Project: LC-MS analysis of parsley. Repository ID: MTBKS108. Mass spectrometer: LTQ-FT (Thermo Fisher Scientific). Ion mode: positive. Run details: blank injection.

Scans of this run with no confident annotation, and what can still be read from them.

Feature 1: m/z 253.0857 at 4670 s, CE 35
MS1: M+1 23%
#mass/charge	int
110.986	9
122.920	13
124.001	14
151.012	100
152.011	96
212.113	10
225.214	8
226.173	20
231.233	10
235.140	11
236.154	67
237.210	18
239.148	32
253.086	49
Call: Tentative composition C16H13O3+. This scan alone may not settle the call. Some main peaks are unassigned, so the spectrum may be mixed.

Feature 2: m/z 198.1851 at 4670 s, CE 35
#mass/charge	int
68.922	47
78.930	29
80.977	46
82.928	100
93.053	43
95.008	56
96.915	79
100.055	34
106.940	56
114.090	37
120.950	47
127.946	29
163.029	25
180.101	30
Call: Tentative composition C12H24NO+. Some main peaks are unassigned, so the spectrum may be mixed. The spectrum may be mixed.

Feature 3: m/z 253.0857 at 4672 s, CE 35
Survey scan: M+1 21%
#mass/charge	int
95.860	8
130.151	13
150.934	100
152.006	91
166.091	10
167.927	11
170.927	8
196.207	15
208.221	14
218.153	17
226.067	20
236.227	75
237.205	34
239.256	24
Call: Tentative composition C16H13O3+. This scan alone may not settle the call. Some main peaks are unassigned, so the spectrum may be mixed.

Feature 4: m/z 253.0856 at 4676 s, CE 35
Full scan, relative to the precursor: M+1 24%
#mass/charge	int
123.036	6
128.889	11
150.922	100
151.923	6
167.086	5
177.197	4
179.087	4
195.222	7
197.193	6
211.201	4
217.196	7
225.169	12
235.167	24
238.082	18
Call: Tentative composition C16H13O3+. This scan alone may not settle the call. Some main peaks are unassigned, so the spectrum may be mixed.

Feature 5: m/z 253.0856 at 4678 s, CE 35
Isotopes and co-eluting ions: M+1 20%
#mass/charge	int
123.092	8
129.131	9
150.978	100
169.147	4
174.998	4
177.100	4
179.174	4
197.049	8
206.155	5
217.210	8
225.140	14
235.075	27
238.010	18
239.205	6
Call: Precursor loses H2O to 235.075. Tentative composition C16H13O3+. This scan alone may not settle the call. Some main peaks are unassigned, so the spectrum may be mixed.

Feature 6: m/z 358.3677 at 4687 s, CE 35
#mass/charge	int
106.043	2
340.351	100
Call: Tentative composition C22H48NO2+. This scan alone may not settle the call. Some main peaks are unassigned, so the spectrum may be mixed.

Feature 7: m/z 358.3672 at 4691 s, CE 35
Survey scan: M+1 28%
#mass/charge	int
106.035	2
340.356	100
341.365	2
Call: Tentative composition C22H48NO2+.

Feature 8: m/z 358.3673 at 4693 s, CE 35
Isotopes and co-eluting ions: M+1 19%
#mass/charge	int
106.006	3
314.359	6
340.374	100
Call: Tentative composition C22H48NO2+. This scan alone may not settle the call. Some main peaks are unassigned, so the spectrum may be mixed.

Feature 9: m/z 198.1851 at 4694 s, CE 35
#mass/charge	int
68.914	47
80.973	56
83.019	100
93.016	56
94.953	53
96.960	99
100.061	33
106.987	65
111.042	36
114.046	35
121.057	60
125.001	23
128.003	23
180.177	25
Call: Tentative composition C12H24NO+. Some main peaks are unassigned, so the spectrum may be mixed.

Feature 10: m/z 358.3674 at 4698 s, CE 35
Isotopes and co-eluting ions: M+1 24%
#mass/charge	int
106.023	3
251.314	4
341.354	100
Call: Tentative composition C22H48NO2+. Some main peaks are unassigned, so the spectrum may be mixed.

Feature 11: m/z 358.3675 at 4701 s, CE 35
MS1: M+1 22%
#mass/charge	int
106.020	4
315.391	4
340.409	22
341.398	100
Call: Tentative composition C22H48NO2+. Some main peaks are unassigned, so the spectrum may be mixed.

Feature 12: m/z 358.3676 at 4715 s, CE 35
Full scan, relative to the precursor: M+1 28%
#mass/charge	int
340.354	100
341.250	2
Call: Tentative composition C22H48NO2+.

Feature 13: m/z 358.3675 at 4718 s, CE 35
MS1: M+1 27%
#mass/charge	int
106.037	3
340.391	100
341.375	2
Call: Tentative composition C22H48NO2+. This scan alone may not settle the call. Some main peaks are unassigned, so the spectrum may be mixed.

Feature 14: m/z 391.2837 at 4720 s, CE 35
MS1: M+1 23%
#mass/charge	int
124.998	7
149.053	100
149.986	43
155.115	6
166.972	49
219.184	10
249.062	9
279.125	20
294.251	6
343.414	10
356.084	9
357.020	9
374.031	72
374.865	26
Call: Tentative composition C24H39O4+. This scan alone may not settle the call. Some main peaks are unassigned, so the spectrum may be mixed.

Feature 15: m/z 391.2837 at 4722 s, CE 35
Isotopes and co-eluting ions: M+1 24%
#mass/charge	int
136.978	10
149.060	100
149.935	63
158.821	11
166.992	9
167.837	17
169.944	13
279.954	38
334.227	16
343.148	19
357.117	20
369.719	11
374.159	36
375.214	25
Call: Tentative composition C24H39O4+. Some main peaks are unassigned, so the spectrum may be mixed.

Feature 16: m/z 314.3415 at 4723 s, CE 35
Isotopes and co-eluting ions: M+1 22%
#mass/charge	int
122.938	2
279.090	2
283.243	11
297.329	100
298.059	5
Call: Tentative composition C20H44NO+. This scan alone may not settle the call. Some main peaks are unassigned, so the spectrum may be mixed.

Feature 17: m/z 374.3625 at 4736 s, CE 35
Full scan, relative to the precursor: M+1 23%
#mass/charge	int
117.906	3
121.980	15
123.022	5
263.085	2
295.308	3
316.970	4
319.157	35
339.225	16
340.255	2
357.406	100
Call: Tentative composition C22H48NO3+. This scan alone may not settle the call. Some main peaks are unassigned, so the spectrum may be mixed.

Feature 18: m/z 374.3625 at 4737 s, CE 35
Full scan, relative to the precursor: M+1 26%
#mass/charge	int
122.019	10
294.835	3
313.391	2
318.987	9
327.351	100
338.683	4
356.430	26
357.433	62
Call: Tentative composition C22H48NO3+. This scan alone may not settle the call.

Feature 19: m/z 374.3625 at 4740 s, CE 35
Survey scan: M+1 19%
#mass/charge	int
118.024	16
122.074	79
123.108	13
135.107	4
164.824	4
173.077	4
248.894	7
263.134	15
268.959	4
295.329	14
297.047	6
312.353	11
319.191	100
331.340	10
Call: Tentative composition C22H48NO3+. This scan alone may not settle the call. Some main peaks are unassigned, so the spectrum may be mixed.

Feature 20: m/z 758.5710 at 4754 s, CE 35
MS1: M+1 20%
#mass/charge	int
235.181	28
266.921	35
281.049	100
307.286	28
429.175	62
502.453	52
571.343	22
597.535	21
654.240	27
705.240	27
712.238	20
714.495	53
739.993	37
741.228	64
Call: Tentative composition C42H81NO8P+. This scan alone may not settle the call. Some main peaks are unassigned, so the spectrum may be mixed.

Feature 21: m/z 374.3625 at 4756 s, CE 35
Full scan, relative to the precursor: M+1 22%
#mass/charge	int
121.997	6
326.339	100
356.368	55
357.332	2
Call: Tentative composition C22H48NO3+. This scan alone may not settle the call.

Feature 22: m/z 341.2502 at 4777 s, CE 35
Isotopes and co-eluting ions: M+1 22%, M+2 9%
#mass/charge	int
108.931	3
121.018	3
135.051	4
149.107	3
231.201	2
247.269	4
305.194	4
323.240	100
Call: Precursor loses H2O to 323.240. Candidate ion formulas, none certain: C20H37O2S+ (score 0.28, explains 34%).

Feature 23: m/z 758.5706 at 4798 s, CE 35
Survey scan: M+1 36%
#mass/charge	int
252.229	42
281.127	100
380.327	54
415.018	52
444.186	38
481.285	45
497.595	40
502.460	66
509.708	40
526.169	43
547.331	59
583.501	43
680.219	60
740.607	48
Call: Tentative composition C42H81NO8P+. This scan alone may not settle the call. Some main peaks are unassigned, so the spectrum may be mixed.

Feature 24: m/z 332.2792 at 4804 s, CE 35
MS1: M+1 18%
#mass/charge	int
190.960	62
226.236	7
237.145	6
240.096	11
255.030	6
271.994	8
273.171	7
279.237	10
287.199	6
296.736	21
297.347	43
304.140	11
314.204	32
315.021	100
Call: Tentative composition C18H38NO4+. Some main peaks are unassigned, so the spectrum may be mixed.

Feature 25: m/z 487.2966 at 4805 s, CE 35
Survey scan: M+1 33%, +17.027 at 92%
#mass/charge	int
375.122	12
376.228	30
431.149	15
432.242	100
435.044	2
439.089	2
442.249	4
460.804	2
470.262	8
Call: Candidate ion formulas, none certain: C31H39N2O3+ (score 0.15, explains 45%).

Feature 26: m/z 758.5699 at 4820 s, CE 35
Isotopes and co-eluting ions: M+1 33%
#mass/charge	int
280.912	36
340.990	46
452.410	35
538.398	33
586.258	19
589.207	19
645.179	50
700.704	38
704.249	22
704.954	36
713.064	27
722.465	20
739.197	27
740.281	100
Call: Tentative composition C42H81NO8P+. Some main peaks are unassigned, so the spectrum may be mixed.

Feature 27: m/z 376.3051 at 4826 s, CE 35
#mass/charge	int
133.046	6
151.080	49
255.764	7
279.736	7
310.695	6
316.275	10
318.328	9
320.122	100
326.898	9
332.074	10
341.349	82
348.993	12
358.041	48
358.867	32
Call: Unassigned. The spectrum may be mixed.

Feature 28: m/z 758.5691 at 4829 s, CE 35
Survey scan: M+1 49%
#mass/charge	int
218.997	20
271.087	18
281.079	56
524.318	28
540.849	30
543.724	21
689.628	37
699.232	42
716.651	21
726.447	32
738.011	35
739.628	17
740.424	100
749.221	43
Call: Tentative composition C42H81NO8P+. Some main peaks are unassigned, so the spectrum may be mixed.

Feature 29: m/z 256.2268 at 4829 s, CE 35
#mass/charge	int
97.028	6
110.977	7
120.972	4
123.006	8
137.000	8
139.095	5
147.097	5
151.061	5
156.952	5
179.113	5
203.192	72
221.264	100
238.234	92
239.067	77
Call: Tentative composition C15H30NO2+. Some main peaks are unassigned, so the spectrum may be mixed.
